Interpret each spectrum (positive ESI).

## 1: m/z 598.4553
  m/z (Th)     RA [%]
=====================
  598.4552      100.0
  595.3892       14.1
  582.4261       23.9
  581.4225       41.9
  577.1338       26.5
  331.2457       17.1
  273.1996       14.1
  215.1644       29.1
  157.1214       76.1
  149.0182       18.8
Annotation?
Best ion formula, uncertain: C30H64NO10+. Another ion of the same compound would help confirm this. Retention 362 s.

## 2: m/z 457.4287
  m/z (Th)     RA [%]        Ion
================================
  455.3132       10.8
  352.3517       12.1
  283.2442        7.6
  247.2248       34.1 C14H31O3+
  230.2184       28.9
  229.2136      100.0 C14H29O2+
  212.2059       11.1
  211.2031       79.8 C14H27O+
  123.1161       13.9   C9H15+
  105.0710        7.6    C8H9+
What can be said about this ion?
Best ion formula, uncertain: C28H57O4+. This scan alone may not settle the call. Retention 418 s.

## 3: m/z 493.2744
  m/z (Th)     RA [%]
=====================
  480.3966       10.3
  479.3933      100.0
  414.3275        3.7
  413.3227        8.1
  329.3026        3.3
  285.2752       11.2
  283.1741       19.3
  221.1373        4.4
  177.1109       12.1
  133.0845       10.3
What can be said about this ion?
Best ion formula, uncertain: C22H46NaO8S+. Some main peaks are unassigned, so the spectrum may be mixed. Retention 441 s.

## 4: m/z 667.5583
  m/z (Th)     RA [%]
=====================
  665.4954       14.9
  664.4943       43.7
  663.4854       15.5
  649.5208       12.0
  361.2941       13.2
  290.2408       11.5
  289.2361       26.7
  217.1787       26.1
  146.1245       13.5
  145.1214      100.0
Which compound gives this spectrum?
Best ion formula, uncertain: C36H76NO9+. What was isolated is the M+1 isotope of that ion. Retention 475 s.

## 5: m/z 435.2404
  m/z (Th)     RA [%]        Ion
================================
  435.2373       10.9 C19H40NaO7S+ precursor
  433.2920        3.3
  421.3526       25.0
  356.2832       18.3
  355.2801      100.0 C19H40NaO4+ (SO3 lost)
  334.3051        2.5
  284.1923        2.2
  239.1457       12.0
  151.0950        4.3 C6H15O4+
  133.0865        2.6
Which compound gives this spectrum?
Likely formula C19H40O7S ([M+Na]+, ion C19H40NaO7S+). This scan alone may not settle the call. Retention 404 s.
Candidates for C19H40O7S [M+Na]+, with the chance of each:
- 2-[2-(2-tridecoxyethoxy)ethoxy]ethyl hydrogen sulfate, CCCCCCCCCCCCCOCCOCCOCCOS(=O)(=O)O, p=38%
- other, p=62%

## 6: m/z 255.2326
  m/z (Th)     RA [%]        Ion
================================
  237.2189       29.7 C16H29O+ (H2O lost)
  219.2088      100.0 C16H27+ (2 H2O lost)
  167.1442       34.1
  163.1483       41.7
  153.1259       30.1 C10H17O+
  149.1304       49.6
  139.1106       44.2  C9H15O+
  137.1339       36.6
  135.1161       47.8  C10H15+
  125.0964       29.7  C8H13O+
Identity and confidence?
Best ion formula, uncertain: C16H31O2+. Retention 362 s.

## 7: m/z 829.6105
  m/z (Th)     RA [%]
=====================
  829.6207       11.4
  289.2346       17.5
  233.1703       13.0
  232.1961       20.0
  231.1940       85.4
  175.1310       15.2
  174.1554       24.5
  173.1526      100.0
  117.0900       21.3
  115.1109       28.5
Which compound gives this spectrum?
Best ion formula, uncertain: C42H86NO14+. What was isolated is the M+1 isotope of that ion. Retention 462 s.

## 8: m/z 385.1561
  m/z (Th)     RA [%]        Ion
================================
  351.2882       10.3
  307.2646        9.2
  303.1834       11.7
  293.2827        7.3
  291.0345       12.8
  275.1980       11.4
  274.0334       10.9
  273.0277      100.0 C12H11NaO4P+
  230.0307        7.1
  113.9773        6.8
Identity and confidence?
Tentatively 2-Ethylhexyl diphenyl phosphate, CCCCC(CC)COP(=O)(Oc1ccccc1)Oc1ccccc1 (C20H27O4P, [M+Na]+). Retention 419 s.
Candidates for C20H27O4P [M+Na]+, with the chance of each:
- 2-Ethylhexyl diphenyl phosphate, CCCCC(CC)COP(=O)(Oc1ccccc1)Oc1ccccc1, p=61%
- other, p=39%

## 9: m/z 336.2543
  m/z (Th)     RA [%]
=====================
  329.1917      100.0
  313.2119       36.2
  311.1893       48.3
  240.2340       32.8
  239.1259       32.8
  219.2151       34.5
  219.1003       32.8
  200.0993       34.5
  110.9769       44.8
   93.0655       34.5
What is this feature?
Best ion formula, uncertain: C20H34NO3+. This scan alone may not settle the call. Some main peaks are unassigned, so the spectrum may be mixed. Retention 431 s.

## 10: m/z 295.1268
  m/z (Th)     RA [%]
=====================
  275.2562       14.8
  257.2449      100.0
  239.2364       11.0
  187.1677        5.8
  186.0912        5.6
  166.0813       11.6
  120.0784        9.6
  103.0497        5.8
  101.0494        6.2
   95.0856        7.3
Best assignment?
Best ion formula, uncertain: C14H19N2O5+. This scan alone may not settle the call. Some main peaks are unassigned, so the spectrum may be mixed. Retention 119 s.

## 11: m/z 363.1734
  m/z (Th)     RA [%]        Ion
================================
  252.0481       15.6
  251.2337        7.4
  251.0450      100.0 C12H12O4P+
  243.0981        6.9
  233.0348        6.4 C12H10O3P+
  202.1505        7.4
  201.1456        6.5
  163.0748        6.4
  153.0701        6.2   C12H9+
  152.0599        6.2
Annotation?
Tentatively 2-Ethylhexyl diphenyl phosphate, CCCCC(CC)COP(=O)(Oc1ccccc1)Oc1ccccc1 (C20H27O4P, [M+H]+). Class: Organic phosphoric acids and derivatives. Retention 419 s.
Candidates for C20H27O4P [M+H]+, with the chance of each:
- 2-Ethylhexyl diphenyl phosphate, CCCCC(CC)COP(=O)(Oc1ccccc1)Oc1ccccc1, p=59%
- octyl diphenyl phosphate, CCCCCCCCOP(=O)(Oc1ccccc1)Oc1ccccc1, p=6%
- 4,5-dimethylhexyl diphenyl phosphate, CC(C)C(C)CCCOP(=O)(Oc1ccccc1)Oc1ccccc1, p=5%
- 5-methylheptyl diphenyl phosphate, CCC(C)CCCCOP(=O)(Oc1ccccc1)Oc1ccccc1, p=5%
- other, p=25%

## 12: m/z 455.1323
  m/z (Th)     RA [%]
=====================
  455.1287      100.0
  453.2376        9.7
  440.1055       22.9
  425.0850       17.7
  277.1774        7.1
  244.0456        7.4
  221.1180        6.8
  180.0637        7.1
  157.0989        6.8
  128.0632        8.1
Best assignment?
Best ion formula, uncertain: C22H24NaO9+. Retention 288 s.

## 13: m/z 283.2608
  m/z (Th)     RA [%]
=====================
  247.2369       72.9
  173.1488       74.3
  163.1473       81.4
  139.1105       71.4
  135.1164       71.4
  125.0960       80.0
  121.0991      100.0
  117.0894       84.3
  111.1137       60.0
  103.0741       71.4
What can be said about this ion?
Best ion formula, uncertain: C18H35O2+. This scan alone may not settle the call. Retention 63 s.

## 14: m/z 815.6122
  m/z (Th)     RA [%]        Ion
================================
  815.6086      100.0 C42H87O14+ precursor
  812.5341       38.9
  591.3589       38.9 C26H55O14+
  485.2475       54.2
  357.3366       25.7 C22H45O3+
  313.3101       38.2 C20H41O2+
  309.1889       29.2 C14H29O7+
  221.1315       25.7  C17H17+
  173.1600       25.0
  133.0835       48.6 C6H13O3+
What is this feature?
Best ion formula, uncertain: C42H87O14+. Another ion of the same compound would help confirm this. Retention 470 s.

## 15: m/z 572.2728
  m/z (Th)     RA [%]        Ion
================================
  424.2042       21.4
  423.1977       43.9 C22H31O8+
  406.1910       19.2
  405.1882      100.0 C22H29O7+
  388.1828       18.1 C14H30NO11+
  387.1742       29.2
  355.1557       16.2 C14H27O10+
  251.1251       13.3 C14H19O4+
  181.0514       18.8
  167.0687       39.1 C9H11O3+
Best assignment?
Best ion formula, uncertain: C27H42NO12+. Retention 180 s.

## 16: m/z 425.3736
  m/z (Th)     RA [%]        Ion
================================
  425.3720       19.1 C25H49N2O3+ precursor
  407.3698        5.7
  325.2611        5.7
  324.3148       10.7
  323.3130       34.5
  322.3078      100.0 C21H40NO+
  309.1754        6.8
  257.2489        6.0 C16H33O2+
  139.1491        5.5  C10H19+
  120.0874        6.5
Best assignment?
Tentatively CCCCCCCCC=CCCCCCCCC(=O)NCCC[N+](C)(C)CC(=O)[O-] or a related isomer (C25H48N2O3, [M+H]+). Retention 358 s.
Candidates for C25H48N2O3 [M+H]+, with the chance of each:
- CCCCCCCCC=CCCCCCCCC(=O)NCCC[N+](C)(C)CC(=O)[O-], p=63%
- other, p=37%

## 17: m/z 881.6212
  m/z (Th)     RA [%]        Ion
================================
  881.6179      100.0 C44H90NaO15+ precursor
  879.6716       14.1
  878.6668       22.5
  877.6638       18.3
  860.6574        5.9
  486.2594        7.6
  485.2522       45.8 C21H41O12+
  291.2166        6.4 C15H31O5+
  289.2357        7.8 C16H33O4+
  173.1534        6.1 C10H21O2+
Which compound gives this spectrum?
Likely formula C44H90O15 ([M+Na]+, ion C44H90NaO15+). Another ion of the same compound would help confirm this. Retention 469 s.

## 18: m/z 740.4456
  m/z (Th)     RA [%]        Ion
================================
  384.1914       62.8
  379.2375       15.7
  362.2078       13.5
  250.0864       55.4 C16H12NO2+
  233.1738       13.7 C12H25O4+
  233.0773       18.6
  232.0743      100.0 C16H10NO+
  204.0804       16.3 C15H10N+
  173.1520       24.1 C10H21O2+
  115.1105       11.5  C7H15O+
Best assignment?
Best ion formula, uncertain: C48H58N3O4+. Another ion of the same compound would help confirm this. Retention 440 s.

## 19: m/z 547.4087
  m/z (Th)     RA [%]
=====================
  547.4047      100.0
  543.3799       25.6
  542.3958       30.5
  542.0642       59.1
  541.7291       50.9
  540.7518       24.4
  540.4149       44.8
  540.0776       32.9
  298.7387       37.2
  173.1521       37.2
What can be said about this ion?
Best ion formula, uncertain: C32H55N2O5+. Another ion of the same compound would help confirm this. Retention 550 s.

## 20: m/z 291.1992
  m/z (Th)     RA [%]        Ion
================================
  289.2923       26.6
  288.2887        8.7
  285.0878        9.5
  274.1911       22.2
  273.1858      100.0 C15H29O2S+ (H2O lost)
  245.1880       14.5
  243.1396        5.0 C13H23O2S+ (C2H8O lost)
  231.1420        6.6 C12H23O2S+ (C3H8O lost)
  153.1210        5.2
  147.1166        4.8  C11H15+
Annotation?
Likely formula C15H30O3S ([M+H]+, ion C15H31O3S+). This scan alone may not settle the call. Retention 283 s.

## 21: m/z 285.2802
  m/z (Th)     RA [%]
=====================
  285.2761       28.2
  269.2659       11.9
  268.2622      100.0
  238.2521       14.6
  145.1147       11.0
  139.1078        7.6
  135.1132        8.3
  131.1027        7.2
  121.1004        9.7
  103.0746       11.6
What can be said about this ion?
Best ion formula, uncertain: C18H37O2+. This scan alone may not settle the call. Some main peaks are unassigned, so the spectrum may be mixed. Retention 306 s.

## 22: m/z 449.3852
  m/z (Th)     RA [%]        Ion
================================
  449.3813       60.2 C25H53O6+ precursor
  299.2919       14.0 C19H39O2+
  283.2577       24.7
  239.1487      100.0 C10H23O6+
  221.1365       12.9
  177.1125       49.8
  151.0965       15.9 C6H15O4+
  133.0847       81.9
  117.0939       13.6
  111.1173       12.2   C8H15+
Which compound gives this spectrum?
Tentatively CCCCCCCCCCCCCCCOCCOCCOCCOCCOCCO or a related isomer (C25H52O6, [M+H]+). Class: Organooxygen compounds. Retention 461 s.
Candidates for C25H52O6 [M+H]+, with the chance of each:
- CCCCCCCCCCCCCCCOCCOCCOCCOCCOCCO, p=52%
- other, p=48%

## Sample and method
Organism: Homo sapiens
Mass spectrometer: maXis
Preparation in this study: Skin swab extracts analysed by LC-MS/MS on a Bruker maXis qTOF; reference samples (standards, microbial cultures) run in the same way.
Sample: material: skin swab
Project: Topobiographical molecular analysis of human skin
